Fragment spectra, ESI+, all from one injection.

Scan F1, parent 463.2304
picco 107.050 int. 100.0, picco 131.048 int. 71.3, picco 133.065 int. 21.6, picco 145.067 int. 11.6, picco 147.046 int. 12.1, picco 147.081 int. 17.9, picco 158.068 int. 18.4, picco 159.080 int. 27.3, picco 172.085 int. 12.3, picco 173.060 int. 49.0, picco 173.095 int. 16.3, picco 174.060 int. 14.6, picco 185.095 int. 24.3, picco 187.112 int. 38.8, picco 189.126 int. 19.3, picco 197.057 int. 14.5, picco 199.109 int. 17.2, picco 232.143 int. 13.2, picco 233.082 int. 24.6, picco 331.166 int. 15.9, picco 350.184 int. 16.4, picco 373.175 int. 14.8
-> The ion is C25H35O8+. Retention time: 272 s.

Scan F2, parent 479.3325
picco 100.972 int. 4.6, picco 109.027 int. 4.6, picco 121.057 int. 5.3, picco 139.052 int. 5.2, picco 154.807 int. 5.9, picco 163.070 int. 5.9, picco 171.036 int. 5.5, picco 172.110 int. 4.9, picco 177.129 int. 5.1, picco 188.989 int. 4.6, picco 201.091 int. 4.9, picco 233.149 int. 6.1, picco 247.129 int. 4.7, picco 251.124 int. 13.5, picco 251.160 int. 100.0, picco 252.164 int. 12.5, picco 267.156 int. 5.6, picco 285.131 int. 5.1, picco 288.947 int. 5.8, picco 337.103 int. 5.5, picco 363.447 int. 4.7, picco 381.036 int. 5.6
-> Ion formula probably C26H48NaO6+. Retention time: 281 s.
Peaks:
- 109.027 = C6H5O2+
- 201.091 = C13H13O2+
- 247.129 = C13H20NaO3+
- 251.124 = C12H20NaO4+
- 251.160 = C13H24NaO3+
- 267.156 = C13H24NaO4+

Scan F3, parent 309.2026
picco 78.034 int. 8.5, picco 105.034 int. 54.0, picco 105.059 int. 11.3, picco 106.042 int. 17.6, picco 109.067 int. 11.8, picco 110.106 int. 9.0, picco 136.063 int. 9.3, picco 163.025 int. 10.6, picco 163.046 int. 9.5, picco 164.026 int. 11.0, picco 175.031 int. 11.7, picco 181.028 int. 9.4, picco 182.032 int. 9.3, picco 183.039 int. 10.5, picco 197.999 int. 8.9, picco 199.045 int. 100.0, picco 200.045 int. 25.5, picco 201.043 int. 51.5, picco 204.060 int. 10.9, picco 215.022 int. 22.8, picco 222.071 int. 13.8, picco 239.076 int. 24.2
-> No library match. Formula: undetermined. By mass alone: 78.034 C5H4N+. Retention time: 288 s.

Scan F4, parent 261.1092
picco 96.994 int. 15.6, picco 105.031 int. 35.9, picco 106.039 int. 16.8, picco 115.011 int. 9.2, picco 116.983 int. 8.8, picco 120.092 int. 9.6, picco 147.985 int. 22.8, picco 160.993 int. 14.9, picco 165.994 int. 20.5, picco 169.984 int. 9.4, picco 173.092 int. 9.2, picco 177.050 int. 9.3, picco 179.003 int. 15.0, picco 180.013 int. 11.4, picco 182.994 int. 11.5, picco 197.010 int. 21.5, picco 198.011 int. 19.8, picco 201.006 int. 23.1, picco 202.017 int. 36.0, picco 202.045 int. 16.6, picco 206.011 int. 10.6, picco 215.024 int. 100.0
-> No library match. Formula: undetermined. Retention time: 289 s.

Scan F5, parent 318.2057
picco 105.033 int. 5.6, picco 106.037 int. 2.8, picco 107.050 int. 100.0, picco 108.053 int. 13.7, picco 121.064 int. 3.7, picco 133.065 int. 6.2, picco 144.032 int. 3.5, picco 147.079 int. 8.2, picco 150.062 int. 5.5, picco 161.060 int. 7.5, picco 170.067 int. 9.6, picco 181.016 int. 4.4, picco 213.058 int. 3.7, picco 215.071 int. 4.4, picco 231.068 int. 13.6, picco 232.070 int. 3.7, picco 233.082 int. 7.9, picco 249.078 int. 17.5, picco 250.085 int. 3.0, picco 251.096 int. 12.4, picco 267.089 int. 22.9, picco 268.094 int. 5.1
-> Ion formula probably C19H28NO3+. Retention time: 315 s.

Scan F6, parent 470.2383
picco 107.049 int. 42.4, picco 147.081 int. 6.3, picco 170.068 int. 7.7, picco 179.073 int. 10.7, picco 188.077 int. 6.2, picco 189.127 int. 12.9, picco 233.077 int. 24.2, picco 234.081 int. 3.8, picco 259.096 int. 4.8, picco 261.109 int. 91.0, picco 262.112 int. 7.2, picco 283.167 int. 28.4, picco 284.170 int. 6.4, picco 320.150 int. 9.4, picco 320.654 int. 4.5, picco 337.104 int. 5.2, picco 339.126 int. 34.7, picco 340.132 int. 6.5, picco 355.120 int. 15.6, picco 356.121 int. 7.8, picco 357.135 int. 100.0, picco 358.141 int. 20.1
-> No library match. Formula: undetermined. By mass alone: 107.049 C7H7O+. Retention time: 315 s.

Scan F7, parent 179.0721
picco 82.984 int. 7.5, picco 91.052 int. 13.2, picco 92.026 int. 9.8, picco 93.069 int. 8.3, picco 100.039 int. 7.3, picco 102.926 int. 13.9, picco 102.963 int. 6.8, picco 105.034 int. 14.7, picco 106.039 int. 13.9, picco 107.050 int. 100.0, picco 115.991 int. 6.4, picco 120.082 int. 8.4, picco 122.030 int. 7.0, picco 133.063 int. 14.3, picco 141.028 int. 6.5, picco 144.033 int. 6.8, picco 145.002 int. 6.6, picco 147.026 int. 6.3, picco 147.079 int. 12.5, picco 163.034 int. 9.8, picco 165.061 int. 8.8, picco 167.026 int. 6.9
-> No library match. Formula: undetermined. Retention time: 316 s.

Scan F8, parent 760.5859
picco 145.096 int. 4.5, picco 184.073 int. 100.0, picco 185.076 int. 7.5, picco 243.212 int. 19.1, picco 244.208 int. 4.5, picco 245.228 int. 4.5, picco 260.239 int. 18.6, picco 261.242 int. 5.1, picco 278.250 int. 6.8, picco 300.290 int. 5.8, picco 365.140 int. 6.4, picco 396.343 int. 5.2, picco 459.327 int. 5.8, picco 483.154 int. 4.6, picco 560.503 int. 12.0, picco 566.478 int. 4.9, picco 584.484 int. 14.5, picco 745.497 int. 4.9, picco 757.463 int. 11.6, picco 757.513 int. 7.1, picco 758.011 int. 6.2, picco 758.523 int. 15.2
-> A weak lead: PC 34:1, C42H82NO8P, [M+H]+. A better scan would help confirm this. Retention time: 563 s.
Peaks:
- 184.073 = C5H15NO4P+
- 300.290 = C18H38NO2+
- 560.503 = C36H66NO3+
- 566.478 = C34H64NO5+ (loss of C8H19O3P)

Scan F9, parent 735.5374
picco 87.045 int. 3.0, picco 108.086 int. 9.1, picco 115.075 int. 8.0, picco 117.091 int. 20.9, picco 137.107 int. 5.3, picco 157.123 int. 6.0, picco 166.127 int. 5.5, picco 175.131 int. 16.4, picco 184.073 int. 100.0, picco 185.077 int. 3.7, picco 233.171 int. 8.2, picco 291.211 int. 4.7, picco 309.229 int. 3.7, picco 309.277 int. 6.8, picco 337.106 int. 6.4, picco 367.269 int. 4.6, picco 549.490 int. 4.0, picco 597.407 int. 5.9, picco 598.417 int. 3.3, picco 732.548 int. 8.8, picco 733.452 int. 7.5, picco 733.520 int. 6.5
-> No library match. Formula: undetermined. By mass alone: 137.107 C8H13N2+, 117.091 C6H13O2+, 115.075 C6H11O2+. Retention time: 572 s.

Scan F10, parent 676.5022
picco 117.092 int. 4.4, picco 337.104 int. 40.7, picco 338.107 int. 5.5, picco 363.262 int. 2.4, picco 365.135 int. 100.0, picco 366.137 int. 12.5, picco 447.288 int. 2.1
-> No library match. Formula candidates: C42H66N3O4+ (score 0.08, explains 76%). Retention time: 787 s.

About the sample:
Source: Homo sapiens
MS platform: maXis
Study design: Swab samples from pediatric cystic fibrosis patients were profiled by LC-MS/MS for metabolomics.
Clinical group: pediatric cystic fibrosis
Method: maXis LC-MS/MS
Dataset: Pediatric CF samples
